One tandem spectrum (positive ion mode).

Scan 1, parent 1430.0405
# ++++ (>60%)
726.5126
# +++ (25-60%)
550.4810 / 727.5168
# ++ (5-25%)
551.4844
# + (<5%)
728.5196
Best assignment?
Best ion formula, uncertain: C76H146N2NaO20+. This ion alone may not settle the call. Much of the strong signal is not assigned to this ion. Retention time: 840 s.

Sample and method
Listed for the study as a whole: Synechococcus, environmental samples
Instrument: Q Exactive HF-X
Preparation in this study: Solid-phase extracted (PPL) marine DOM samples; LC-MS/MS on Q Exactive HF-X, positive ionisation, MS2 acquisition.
Method: positive mode, MS2, Q Exactive HF-X
Project: DOM Interlab-LCMS 2021 - lab 18
Tags: DOM, Interlab LCMS
